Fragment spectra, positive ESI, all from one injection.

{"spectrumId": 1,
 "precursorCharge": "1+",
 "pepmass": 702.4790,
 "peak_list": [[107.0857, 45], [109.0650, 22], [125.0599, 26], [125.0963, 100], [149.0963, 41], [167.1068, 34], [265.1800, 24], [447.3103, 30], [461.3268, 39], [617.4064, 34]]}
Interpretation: [M+NH4]+ of C37H64O11; a weak lead is CCC1(C2OC(C3OC(O)(CO)C(C)CC3C)CC2C)CCC(C2(C)CCC3(CC(OC)C(C)C(C(C)C(OC)C(C)C(=O)O)O3)O2)O1 or something close to it. Class: Fatty Acyls. Observed at 11.3 min.
Annotated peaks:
617.4064: C36H57O8+
265.1800: C16H25O3+
167.1068: C10H15O2+
149.0963: C10H13O+
125.0963: C8H13O+
125.0599: C7H9O2+
109.0650: C7H9O+
107.0857: C8H11+

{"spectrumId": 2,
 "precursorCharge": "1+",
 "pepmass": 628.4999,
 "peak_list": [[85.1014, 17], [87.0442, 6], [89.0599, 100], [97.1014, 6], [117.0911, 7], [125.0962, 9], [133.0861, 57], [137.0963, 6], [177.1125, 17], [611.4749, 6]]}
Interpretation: C32H70NO10+; most likely C32H66O10 as [M+NH4]+. No structure assigned. Class: Organooxygen compounds. Observed at 11.3 min.
Annotated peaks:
611.4749: C32H67O10+
177.1125: C8H17O4+
137.0963: C9H13O+
133.0861: C6H13O3+
125.0962: C8H13O+
117.0911: C6H13O2+
97.1014: C7H13+
89.0599: C4H9O2+
87.0442: C4H7O2+
85.1014: C6H13+
Possible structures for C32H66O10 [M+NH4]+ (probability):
CCCCCCCCCCCCCCOCCOCCOCCOCCOCCOCCOCCOCCOCCO, p=0.30
something else, p=0.70

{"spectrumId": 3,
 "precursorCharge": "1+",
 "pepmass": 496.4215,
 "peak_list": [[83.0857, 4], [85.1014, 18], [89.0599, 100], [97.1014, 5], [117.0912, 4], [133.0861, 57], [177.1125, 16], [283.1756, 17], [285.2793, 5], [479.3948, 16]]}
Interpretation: [M+NH4]+ of C26H54O7; a weak lead is 3,6,9,12,15,18-Hexaoxadotriacontan-1-ol, CCCCCCCCCCCCCCOCCOCCOCCOCCOCCOCCO or something close to it. Class: Organooxygen compounds. Observed at 11.4 min.
Annotated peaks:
479.3948: C26H55O7+
283.1756: C12H27O7+
117.0912: C6H13O2+
97.1014: C7H13+
85.1014: C6H13+
83.0857: C6H11+
Possible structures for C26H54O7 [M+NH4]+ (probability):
3,6,9,12,15,18-Hexaoxadotriacontan-1-ol, CCCCCCCCCCCCCCOCCOCCOCCOCCOCCOCCO, p=0.46
something else, p=0.54

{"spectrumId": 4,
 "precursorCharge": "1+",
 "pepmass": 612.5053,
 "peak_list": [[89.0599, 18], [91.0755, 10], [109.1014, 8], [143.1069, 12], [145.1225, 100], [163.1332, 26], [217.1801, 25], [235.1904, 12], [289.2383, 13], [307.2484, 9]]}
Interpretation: C32H70NO9+; most likely C32H66O9 as [M+NH4]+. No structure assigned. Observed at 11.3 min.
Annotated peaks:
307.2484: C16H35O5+
289.2383: C16H33O4+
235.1904: C12H27O4+
217.1801: C12H25O3+
163.1332: C8H19O3+
145.1225: C8H17O2+
143.1069: C8H15O2+
109.1014: C8H13+
91.0755: C4H11O2+
Possible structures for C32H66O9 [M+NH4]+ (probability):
CCC(O)COC(CC)COC(CC)COC(CC)COC(CC)COC(CC)COC(CC)COC(CC)CO, p=0.14
OCCCCOCCCCOCCCCOCCCCOCCCCOCCCCOCCCCOCCCCO, p=0.13
something else, p=0.73

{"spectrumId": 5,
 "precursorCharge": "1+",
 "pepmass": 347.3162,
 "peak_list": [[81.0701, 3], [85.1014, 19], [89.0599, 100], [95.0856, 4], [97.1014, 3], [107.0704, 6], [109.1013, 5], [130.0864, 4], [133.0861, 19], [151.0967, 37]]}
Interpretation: [M+H]+ of C20H42O4; probably 2-[2-(2-tetradecoxyethoxy)ethoxy]ethanol, CCCCCCCCCCCCCCOCCOCCOCCO or a near isomer. Class: Organooxygen compounds. Observed at 11.4 min.
Annotated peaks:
151.0967: C6H15O4+
109.1013: C8H13+
107.0704: C4H11O3+
85.1014: C6H13+
Possible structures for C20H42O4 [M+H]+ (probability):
2-[2-(2-tetradecoxyethoxy)ethoxy]ethanol, CCCCCCCCCCCCCCOCCOCCOCCO, p=0.71
something else, p=0.29

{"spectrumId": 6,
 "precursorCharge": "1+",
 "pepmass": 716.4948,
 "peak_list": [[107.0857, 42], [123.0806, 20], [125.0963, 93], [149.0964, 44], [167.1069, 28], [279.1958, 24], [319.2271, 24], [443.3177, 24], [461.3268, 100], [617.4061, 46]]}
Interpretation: Ion formula C38H70NO11+; adduct and structure open. Observed at 11.4 min.
Annotated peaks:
617.4061: C36H57O8+
319.2271: C20H31O3+
279.1958: C17H27O3+
167.1069: C10H15O2+
149.0964: C10H13O+
125.0963: C8H13O+
123.0806: C8H11O+
107.0857: C8H11+

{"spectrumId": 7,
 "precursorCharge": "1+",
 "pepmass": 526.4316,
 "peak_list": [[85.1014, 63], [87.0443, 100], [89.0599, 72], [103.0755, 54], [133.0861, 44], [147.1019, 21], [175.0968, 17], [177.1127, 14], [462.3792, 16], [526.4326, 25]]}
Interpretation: Ion formula probably C27H60NO8+. Observed at 11.3 min.
Annotated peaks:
526.4326: precursor
462.3792: C25H52NO6+
175.0968: C8H15O4+
147.1019: C7H15O3+
103.0755: C5H11O2+
87.0443: C4H7O2+
85.1014: C6H13+
Possible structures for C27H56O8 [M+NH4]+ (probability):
CCCCCCCCCCCCCOCCOCCOCCOCCOCCOCCOCCO, p=0.25
something else, p=0.75

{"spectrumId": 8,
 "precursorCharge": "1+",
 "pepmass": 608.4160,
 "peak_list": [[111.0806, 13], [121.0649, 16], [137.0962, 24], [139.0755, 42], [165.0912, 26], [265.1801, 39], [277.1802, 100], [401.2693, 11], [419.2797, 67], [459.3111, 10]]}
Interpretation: C34H58NO8+; most likely C34H54O8 as [M+NH4]+. No structure assigned. Observed at 11.2 min.
Annotated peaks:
459.3111: C28H43O5+
419.2797: C25H39O5+
401.2693: C25H37O4+
277.1802: C17H25O3+
265.1801: C16H25O3+
165.0912: C10H13O2+
139.0755: C8H11O2+
137.0962: C9H13O+
121.0649: C8H9O+
111.0806: C7H11O+

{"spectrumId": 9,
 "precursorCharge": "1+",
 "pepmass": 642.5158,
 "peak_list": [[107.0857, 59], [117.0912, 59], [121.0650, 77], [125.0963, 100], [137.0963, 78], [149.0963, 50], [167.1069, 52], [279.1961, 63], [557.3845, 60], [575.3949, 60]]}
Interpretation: Ion formula probably C33H72NO10+. Observed at 11.3 min.
Annotated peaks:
279.1961: C17H27O3+
167.1069: C10H15O2+
149.0963: C10H13O+
137.0963: C9H13O+
125.0963: C8H13O+
121.0650: C8H9O+
117.0912: C6H13O2+
107.0857: C8H11+
Possible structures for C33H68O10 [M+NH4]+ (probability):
CCCCCCCCCCCCCCCOCCOCCOCCOCCOCCOCCOCCOCCOCCO, p=0.26
CCCCCCCCCCCCCOCC(C)OCC(C)OCCOCCOCCOCCOCCOCCOCCO, p=0.03
something else, p=0.71

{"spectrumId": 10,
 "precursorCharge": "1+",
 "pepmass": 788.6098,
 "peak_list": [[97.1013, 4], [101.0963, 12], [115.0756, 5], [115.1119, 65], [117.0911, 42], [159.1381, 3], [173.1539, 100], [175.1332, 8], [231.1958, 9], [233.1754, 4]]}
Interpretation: C40H86NO13+; most likely C40H82O13 as [M+NH4]+. No structure assigned. Class: Organooxygen compounds. Observed at 11.3 min.
Annotated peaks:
231.1958: C13H27O3+
175.1332: C9H19O3+
173.1539: C10H21O2+
117.0911: C6H13O2+
115.1119: C7H15O+
115.0756: C6H11O2+
101.0963: C6H13O+
97.1013: C7H13+
Possible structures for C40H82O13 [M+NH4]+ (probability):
CCCCOCC(C)OCC(C)OCC(C)OCC(C)OCC(C)OCC(C)OCC(C)OCC(C)OCC(C)OCC(C)OCC(C)OCC(C)O, p=0.49
CCCCOC(C)COC(C)COC(C)COC(C)COC(C)COC(C)COC(C)COC(C)COC(C)COC(C)COC(C)COC(C)CO, p=0.15
something else, p=0.36

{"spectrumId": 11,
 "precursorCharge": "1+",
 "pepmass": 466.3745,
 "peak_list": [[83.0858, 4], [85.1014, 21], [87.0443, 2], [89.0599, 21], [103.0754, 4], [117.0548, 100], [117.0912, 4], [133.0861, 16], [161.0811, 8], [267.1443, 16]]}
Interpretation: [M+NH4]+ of C24H48O7; a weak lead is CCCCCCCCCCCCCOCCOCCOCCOCCOCC(=O)OC or something close to it. Observed at 11.3 min.
Annotated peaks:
267.1443: C11H23O7+
161.0811: C7H13O4+
117.0548: C5H9O3+
85.1014: C6H13+
83.0858: C6H11+
Possible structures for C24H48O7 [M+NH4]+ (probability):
CCCCCCCCCCCCCOCCOCCOCCOCCOCC(=O)OC, p=0.62
something else, p=0.38

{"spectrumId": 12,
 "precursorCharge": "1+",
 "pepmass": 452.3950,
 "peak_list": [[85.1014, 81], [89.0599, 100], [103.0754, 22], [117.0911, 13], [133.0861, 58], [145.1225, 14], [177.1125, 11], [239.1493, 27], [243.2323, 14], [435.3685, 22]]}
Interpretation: [M+NH4]+ of C24H50O6; a weak lead is CCCCCCCCCCCCCCOCCOCCOCCOCCOCCO or something close to it. Class: Organooxygen compounds. Observed at 11.2 min.
Annotated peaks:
435.3685: C24H51O6+
243.2323: C15H31O2+
239.1493: C10H23O6+
145.1225: C8H17O2+
117.0911: C6H13O2+
103.0754: C5H11O2+
85.1014: C6H13+
Possible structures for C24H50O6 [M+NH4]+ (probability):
CCCCCCCCCCCCCCOCCOCCOCCOCCOCCO, p=0.67
something else, p=0.33

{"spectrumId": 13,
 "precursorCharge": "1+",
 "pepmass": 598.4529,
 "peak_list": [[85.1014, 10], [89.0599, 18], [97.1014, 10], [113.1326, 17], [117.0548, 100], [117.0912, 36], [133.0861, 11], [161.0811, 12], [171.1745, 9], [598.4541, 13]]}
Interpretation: [M+NH4]+ of C30H60O10; a weak lead is CCCCCCCCCCCCCOCCOCCOCCOCCOCCOCCOCCOCC(=O)OC or something close to it. Class: Carboxylic acids and derivatives. Observed at 11.2 min.
Annotated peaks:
598.4541: precursor
171.1745: C11H23O+
161.0811: C7H13O4+
133.0861: C6H13O3+
117.0912: C6H13O2+
117.0548: C5H9O3+
113.1326: C8H17+
97.1014: C7H13+
89.0599: C4H9O2+
85.1014: C6H13+
Possible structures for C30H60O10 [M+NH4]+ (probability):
CCCCCCCCCCCCCOCCOCCOCCOCCOCCOCCOCCOCC(=O)OC, p=0.58
something else, p=0.42

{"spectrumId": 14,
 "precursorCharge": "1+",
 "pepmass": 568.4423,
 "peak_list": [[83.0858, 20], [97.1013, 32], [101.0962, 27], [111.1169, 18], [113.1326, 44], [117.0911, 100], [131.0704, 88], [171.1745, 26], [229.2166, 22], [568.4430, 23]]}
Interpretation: [M+NH4]+ of C29H58O9; a weak lead is CCCCCCCCCCCCCCCOCCOCCOCCOCCOCCOCCOCC(=O)O or something close to it. A better scan would help confirm this. Observed at 11.4 min.
Annotated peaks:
568.4430: precursor
229.2166: C14H29O2+
171.1745: C11H23O+
131.0704: C6H11O3+
117.0911: C6H13O2+
113.1326: C8H17+
111.1169: C8H15+
101.0962: C6H13O+
97.1013: C7H13+
83.0858: C6H11+
Possible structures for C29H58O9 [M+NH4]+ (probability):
CCCCCCCCCCCCCCCOCCOCCOCCOCCOCCOCCOCC(=O)O, p=0.63
something else, p=0.37

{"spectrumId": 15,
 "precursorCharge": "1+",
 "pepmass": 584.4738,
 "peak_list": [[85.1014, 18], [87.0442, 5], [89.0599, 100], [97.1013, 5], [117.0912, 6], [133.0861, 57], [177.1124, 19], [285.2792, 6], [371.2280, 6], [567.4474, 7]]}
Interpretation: [M+NH4]+ of C30H62O9; a weak lead is CCCCCCCCCCCCCCOCCOCCOCCOCCOCCOCCOCCOCCO or something close to it. Class: Organooxygen compounds. Observed at 11.3 min.
Annotated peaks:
567.4474: C30H63O9+
371.2280: C16H35O9+
285.2792: C18H37O2+
177.1124: C8H17O4+
133.0861: C6H13O3+
117.0912: C6H13O2+
97.1013: C7H13+
89.0599: C4H9O2+
87.0442: C4H7O2+
85.1014: C6H13+
Possible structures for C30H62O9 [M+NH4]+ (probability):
CCCCCCCCCCCCCCOCCOCCOCCOCCOCCOCCOCCOCCO, p=0.45
something else, p=0.55

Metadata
Source given for the study: environmental samples
Acquired on: Q Exactive
Material: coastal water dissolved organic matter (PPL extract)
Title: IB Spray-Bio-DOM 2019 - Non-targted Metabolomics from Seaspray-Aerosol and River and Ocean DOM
